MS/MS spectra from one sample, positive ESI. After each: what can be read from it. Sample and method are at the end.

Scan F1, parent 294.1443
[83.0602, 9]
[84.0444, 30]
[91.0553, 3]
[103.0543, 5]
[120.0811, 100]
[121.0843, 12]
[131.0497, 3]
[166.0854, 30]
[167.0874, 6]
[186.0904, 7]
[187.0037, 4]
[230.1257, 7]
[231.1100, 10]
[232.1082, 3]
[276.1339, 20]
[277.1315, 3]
Likely Gln-Phe, NC(=O)CCC(N)C(=O)NC(Cc1ccccc1)C(=O)O or a close isomer (C14H19N3O4, [M+H]+). Estimated probability 0.75. Eluted at 198 s.
Peaks:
83.0602: C4H7N2+
84.0444: C4H6NO+
103.0543: C8H7+
120.0811: C8H10N+
166.0854: C9H12NO2+
186.0904: C12H12NO+
276.1339: C14H18N3O3+
Structure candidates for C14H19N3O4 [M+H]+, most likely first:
Gln-Phe, NC(=O)CCC(N)C(=O)NC(Cc1ccccc1)C(=O)O (0.75)
other (0.25)

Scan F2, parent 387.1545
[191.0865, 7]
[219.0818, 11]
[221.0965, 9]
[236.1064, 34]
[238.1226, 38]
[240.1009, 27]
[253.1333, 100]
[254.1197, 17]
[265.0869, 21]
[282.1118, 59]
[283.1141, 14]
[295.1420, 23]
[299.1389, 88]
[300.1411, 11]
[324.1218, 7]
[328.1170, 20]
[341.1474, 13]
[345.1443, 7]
Likely formula C20H22N2O6 ([M+H]+, ion C20H23N2O6+). Estimated probability 0.89. Eluted at 221 s.
Peaks:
221.0965: C16H13O+
236.1064: C16H14NO+
238.1226: C16H16NO+
240.1009: C15H14NO2+
253.1333: C16H17N2O+
265.0869: C17H13O3+
282.1118: C17H16NO3+
299.1389: C17H19N2O3+
324.1218: C19H18NO4+
328.1170: C18H18NO5+
345.1443: C18H21N2O5+

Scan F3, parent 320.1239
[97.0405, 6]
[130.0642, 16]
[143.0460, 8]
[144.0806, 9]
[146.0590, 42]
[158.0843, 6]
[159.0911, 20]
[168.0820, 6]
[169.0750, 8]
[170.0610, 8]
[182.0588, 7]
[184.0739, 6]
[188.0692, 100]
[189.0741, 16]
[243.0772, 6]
Ion formula probably C15H18N3O5+. This spectrum alone may not be enough to confirm it. Eluted at 223 s.

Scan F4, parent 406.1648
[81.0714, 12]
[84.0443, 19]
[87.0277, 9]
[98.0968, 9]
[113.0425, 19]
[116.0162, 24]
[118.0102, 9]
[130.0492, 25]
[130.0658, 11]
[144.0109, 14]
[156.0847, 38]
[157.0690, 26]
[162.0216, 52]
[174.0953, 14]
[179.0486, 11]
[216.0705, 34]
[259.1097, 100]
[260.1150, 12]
Likely formula C16H27N3O7S ([M+H]+, ion C16H28N3O7S+). Estimated probability 0.90. Eluted at 228 s.
Peaks:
84.0443: C4H6NO+
98.0968: C6H12N+
113.0425: C6H9S+
116.0162: C4H6NOS+
130.0492: C5H8NO3+
130.0658: C9H8N+
144.0109: C5H6NO2S+
156.0847: C8H14NS+
157.0690: C8H13OS+
162.0216: C5H8NO3S+
174.0953: C8H16NOS+
216.0705: C12H12N2S+•
259.1097: C11H19N2O3S+
Structure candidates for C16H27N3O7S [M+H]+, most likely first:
CCCC(CC=O)SCC(NC(=O)CCC(N)C(=O)O)C(=O)NCC(=O)O (0.37)
other (0.63)

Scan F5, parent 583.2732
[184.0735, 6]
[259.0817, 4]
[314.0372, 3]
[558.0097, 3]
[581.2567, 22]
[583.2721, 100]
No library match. Tentative formulas, best first: C29H43O12+ 0.12. Eluted at 269 s.

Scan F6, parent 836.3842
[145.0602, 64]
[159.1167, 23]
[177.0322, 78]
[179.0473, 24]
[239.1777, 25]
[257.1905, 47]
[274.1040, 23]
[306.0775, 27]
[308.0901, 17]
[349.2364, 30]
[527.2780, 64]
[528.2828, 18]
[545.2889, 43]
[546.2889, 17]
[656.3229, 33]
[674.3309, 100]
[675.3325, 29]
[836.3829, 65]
Ion formula probably C45H58NO14+. Estimated probability 0.54. Eluted at 280 s.
Peaks:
159.1167: C12H15+
257.1905: C18H25O+
274.1040: C12H18O7+•
308.0901: C18H14NO4+
349.2364: C21H33O4+
527.2780: C34H39O5+
545.2889: C34H41O6+
546.2889: C26H44NO11+
656.3229: C39H46NO8+
674.3309: C39H48NO9+
836.3829: C45H58NO14+ precursor

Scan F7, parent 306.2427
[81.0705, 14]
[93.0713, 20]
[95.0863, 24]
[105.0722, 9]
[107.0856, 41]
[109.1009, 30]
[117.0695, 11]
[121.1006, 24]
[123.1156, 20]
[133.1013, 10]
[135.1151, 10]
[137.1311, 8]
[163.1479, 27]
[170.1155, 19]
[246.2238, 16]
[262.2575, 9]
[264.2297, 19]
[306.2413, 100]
Ion formula probably C19H32NO2+. This spectrum alone may not be enough to confirm it. Estimated probability 0.77. Eluted at 292 s.
Peaks:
81.0705: C6H9+
95.0863: C7H11+
107.0856: C8H11+
109.1009: C8H13+
117.0695: C9H9+
121.1006: C9H13+
133.1013: C10H13+
163.1479: C12H19+
306.2413: C19H32NO2+ precursor
Structure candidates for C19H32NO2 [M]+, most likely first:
14-pyridin-1-ium-1-yltetradecanoic acid, O=C(O)CCCCCCCCCCCCC[n+]1ccccc1 (0.20)
other (0.80)

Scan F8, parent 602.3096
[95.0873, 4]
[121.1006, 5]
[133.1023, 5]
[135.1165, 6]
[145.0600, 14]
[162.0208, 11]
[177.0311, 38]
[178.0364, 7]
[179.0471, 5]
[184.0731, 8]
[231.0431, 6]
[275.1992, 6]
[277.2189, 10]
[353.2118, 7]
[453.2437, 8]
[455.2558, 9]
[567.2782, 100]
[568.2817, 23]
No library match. No formula scored well. By mass alone: 145.0600 C5H9N2O3+, 135.1165 C10H15+, 121.1006 C9H13+. Eluted at 306 s.

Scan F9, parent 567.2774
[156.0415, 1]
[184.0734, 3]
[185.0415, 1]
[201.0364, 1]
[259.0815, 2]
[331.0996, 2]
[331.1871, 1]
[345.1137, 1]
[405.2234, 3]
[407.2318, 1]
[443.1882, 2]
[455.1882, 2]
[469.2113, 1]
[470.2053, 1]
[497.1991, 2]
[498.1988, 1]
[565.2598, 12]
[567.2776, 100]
Likely formula C27H44O11 ([M+Na]+, ion C27H44NaO11+). Estimated probability 0.87. Eluted at 312 s.
Peaks:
184.0734: C9H12O4+•
185.0415: C6H10NaO5+
201.0364: C6H10NaO6+
259.0815: C11H15O7+
331.0996: C12H20NaO9+
331.1871: C18H28NaO4+
345.1137: C13H22NaO9+
405.2234: C21H34NaO6+
443.1882: C19H32NaO10+
455.1882: C20H32NaO10+
497.1991: C22H34NaO11+
567.2776: C27H44NaO11+ precursor

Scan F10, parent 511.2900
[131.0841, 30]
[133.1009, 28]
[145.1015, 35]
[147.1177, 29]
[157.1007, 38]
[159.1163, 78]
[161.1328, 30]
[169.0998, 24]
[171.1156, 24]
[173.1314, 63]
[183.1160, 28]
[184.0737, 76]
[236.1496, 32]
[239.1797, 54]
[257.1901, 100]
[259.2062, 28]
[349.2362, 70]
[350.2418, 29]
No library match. No formula scored well. Losses from the precursor: C6H10O5 to 349.2362. By mass alone: 161.1328 C12H17+, 159.1163 C12H15+, 157.1007 C12H13+, 145.1015 C11H13+, 133.1009 C10H13+. Eluted at 322 s.

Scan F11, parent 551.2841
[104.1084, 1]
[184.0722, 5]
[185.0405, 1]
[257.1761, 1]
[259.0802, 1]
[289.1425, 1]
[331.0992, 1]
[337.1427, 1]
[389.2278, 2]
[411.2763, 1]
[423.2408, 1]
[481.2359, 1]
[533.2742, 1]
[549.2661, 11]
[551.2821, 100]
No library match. Tentative formulas, best first: C31H37F2N4O3+ 0.10; C28H40N4NaO6+ 0.08. Losses from the precursor: H2O to 533.2742. Eluted at 323 s.

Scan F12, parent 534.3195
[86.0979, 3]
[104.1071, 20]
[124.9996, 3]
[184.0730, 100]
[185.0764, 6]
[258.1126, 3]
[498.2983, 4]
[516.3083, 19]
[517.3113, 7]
Likely the lipid PC 18:2 (C26H48NO8P, [M+H]+). Estimated probability 0.86. Eluted at 325 s.
Peaks:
104.1071: C5H14NO+
184.0730: C5H15NO4P+
516.3083: C26H47NO7P+

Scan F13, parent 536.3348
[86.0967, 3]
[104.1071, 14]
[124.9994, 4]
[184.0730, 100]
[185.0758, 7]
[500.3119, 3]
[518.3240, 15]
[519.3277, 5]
Tentatively the lipid LPC 18:2;O (C26H50NO8P, [M+H]+). Estimated probability 0.93. Eluted at 334 s.
Peaks:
104.1071: C5H14NO+
184.0730: C5H15NO4P+
518.3240: C26H49NO7P+

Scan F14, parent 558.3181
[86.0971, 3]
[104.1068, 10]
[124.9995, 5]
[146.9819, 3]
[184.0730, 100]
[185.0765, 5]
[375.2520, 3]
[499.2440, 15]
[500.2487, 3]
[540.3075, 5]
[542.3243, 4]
Ion formula probably C26H50NNaO8P+. Estimated probability 0.83. Eluted at 335 s.
Peaks:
104.1068: C5H14NO+
499.2440: C23H41NaO8P+
540.3075: C26H48NNaO7P+

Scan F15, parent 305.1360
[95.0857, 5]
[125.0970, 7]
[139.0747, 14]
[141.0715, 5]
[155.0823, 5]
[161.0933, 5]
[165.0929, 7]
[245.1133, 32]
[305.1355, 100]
Composition C15H22NaO5+; not identified further. Eluted at 337 s.

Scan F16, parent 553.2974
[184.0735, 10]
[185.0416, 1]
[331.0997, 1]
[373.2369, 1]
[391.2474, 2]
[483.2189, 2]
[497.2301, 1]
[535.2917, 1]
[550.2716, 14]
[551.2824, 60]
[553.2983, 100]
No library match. No formula scored well. Eluted at 340 s.

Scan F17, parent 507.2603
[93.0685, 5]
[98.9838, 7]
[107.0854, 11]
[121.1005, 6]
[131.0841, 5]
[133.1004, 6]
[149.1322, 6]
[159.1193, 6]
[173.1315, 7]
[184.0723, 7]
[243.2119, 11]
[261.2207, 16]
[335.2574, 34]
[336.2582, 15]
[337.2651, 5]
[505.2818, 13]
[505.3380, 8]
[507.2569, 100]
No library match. No formula scored well. By mass alone: 173.1315 C13H17+, 149.1322 C11H17+, 133.1004 C10H13+, 121.1005 C9H13+, 107.0854 C8H11+. Eluted at 358 s.

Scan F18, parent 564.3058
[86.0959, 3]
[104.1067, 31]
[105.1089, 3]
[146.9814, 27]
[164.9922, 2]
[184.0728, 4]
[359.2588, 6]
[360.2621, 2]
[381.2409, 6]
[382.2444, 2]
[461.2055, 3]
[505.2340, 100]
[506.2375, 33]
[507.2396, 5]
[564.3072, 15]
Likely the lipid LPC 20:5 (C28H48NO7P, [M+Na]+). Estimated probability 0.73. Eluted at 375 s.
Peaks:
104.1067: C5H14NO+
146.9814: C2H5NaO4P+
359.2588: C23H35O3+
505.2340: C25H39NaO7P+
564.3072: C28H48NNaO7P+ precursor

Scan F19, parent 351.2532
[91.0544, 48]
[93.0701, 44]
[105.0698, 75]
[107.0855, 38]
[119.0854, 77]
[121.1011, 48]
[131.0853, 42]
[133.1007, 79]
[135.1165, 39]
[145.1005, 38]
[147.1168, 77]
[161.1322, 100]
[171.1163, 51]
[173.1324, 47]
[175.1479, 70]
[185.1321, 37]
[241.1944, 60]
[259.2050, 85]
Likely formula C21H34O4 ([M+H]+, ion C21H35O4+). Estimated probability 0.92. Eluted at 379 s.
Peaks:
91.0544: C7H7+
93.0701: C7H9+
105.0698: C8H9+
107.0855: C8H11+
119.0854: C9H11+
121.1011: C9H13+
131.0853: C10H11+
133.1007: C10H13+
135.1165: C10H15+
145.1005: C11H13+
147.1168: C11H15+
161.1322: C12H17+
171.1163: C13H15+
173.1324: C13H17+
175.1479: C13H19+
185.1321: C14H17+
241.1944: C18H25+
259.2050: C18H27O+

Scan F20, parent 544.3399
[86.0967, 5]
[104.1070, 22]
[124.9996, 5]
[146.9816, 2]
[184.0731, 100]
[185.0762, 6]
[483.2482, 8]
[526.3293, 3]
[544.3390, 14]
Likely the lipid LPC 20:4 (C28H50NO7P, [M+H]+). Estimated probability 0.89. Eluted at 390 s.
Peaks:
86.0967: C5H12N+
104.1070: C5H14NO+
124.9996: C2H6O4P+
184.0731: C5H15NO4P+
544.3390: C28H51NO7P+ precursor

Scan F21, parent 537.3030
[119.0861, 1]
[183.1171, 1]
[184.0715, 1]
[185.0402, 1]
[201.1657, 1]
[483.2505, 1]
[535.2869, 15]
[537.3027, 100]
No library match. No formula scored well. Eluted at 394 s.

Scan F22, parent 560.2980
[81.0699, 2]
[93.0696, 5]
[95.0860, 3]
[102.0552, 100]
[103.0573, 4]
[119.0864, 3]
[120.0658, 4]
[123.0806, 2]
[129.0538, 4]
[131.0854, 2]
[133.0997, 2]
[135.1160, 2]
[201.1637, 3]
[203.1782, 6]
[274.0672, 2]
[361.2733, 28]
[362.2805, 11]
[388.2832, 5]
Likely formula C27H46NO9P ([M+H]+, ion C27H47NO9P+). Estimated probability 0.85. Eluted at 397 s.
Peaks:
93.0696: C7H9+
102.0552: C4H8NO2+
361.2733: C23H37O3+
362.2805: C19H41NO3P+
388.2832: C24H38NO3+
Structure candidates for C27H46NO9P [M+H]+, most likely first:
CCCCCC=CCC=CCC=CCC=CCCCC(=O)OC(CO)COP(=O)(O)OCCNCC(=O)O (in silico) (0.05)
CCCCCC=CCC=CCC=CCC=CCCCC(=O)OC(CO)COP(=O)(O)OCC(N)C(=O)OC (in silico) (0.05)
other (0.90)

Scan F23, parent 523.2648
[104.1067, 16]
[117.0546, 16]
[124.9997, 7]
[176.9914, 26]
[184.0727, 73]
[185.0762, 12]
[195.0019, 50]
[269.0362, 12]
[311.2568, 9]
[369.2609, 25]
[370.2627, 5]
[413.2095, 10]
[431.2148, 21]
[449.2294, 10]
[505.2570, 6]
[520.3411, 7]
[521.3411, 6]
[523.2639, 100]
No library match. No formula scored well. By mass alone: 117.0546 C5H9O3+, 104.1067 C5H14NO+. Possible markers: 104.1067 (choline). Eluted at 400 s.

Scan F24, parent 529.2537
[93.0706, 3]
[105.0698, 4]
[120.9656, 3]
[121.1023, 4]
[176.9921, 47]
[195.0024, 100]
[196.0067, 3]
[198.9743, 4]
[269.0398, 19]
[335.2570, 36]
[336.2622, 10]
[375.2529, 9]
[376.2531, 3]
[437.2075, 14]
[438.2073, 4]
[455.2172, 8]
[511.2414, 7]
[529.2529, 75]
Tentatively the lipid LPG 18:3 (C24H43O9P, [M+Na]+). Estimated probability 0.53. Eluted at 408 s.
Peaks:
176.9921: C3H7NaO5P+
195.0024: C3H9NaO6P+
269.0398: C6H15NaO8P+
335.2570: C21H35O3+
375.2529: C23H35O4+
511.2414: C24H41NaO8P+
529.2529: C24H43NaO9P+ precursor

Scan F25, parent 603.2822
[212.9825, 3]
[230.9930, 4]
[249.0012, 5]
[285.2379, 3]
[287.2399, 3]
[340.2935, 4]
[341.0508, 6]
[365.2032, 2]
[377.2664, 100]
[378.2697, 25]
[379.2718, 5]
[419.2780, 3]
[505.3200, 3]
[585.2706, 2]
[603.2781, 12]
Likely the lipid SQMG 18:2 (C27H48O11S, [M+Na]+). Estimated probability 0.78. Eluted at 423 s.
Peaks:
341.0508: C9H18NaO10S+
377.2664: C21H38NaO4+
603.2781: C27H48NaO11S+ precursor

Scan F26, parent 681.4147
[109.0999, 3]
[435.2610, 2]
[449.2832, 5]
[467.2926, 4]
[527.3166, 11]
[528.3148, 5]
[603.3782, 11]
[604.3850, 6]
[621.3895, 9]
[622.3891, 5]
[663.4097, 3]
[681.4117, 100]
Likely Fucoxanthin, CC(=O)OC1CC(C)(C)C(=C=CC(C)=CC=CC(C)=CC=CC=C(C)C=CC=C(C)C(=O)CC23OC2(C)CC(O)CC3(C)C)C(C)(O)C1 (C42H58O6, [M+Na]+). Likely class: Prenol lipids. Estimated probability 0.80. Eluted at 506 s.
Peaks:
449.2832: C33H37O+
527.3166: C35H43O4+
603.3782: C40H52NaO3+
621.3895: C40H54NaO4+
681.4117: C42H58NaO6+ precursor
Structure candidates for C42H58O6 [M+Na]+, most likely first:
Fucoxanthin, CC(=O)OC1CC(C)(C)C(=C=CC(C)=CC=CC(C)=CC=CC=C(C)C=CC=C(C)C(=O)CC23OC2(C)CC(O)CC3(C)C)C(C)(O)C1 (0.80)
CC(=O)OC1CC(C)(C)C2(C=CC(C)=CC=CC(C)=CC=CC=C(C)C=CC=C(C)C(=O)CC34OC3(C)CC(O)CC4(C)C)OC2(C)C1 (0.03)
other (0.17)

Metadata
Sample origin: Macrocystis
Acquired on: maXis
Preparation in this study: 50% methanol/water extracts of dried seaweed; LC-MS/MS on a Bruker maXis qTOF.
Sample metadata: extract: 50% methanol/water; material: seaweed thallus
Dataset: Macroalgae samples from Kona, HI
Tags: seaweed, macroalgae
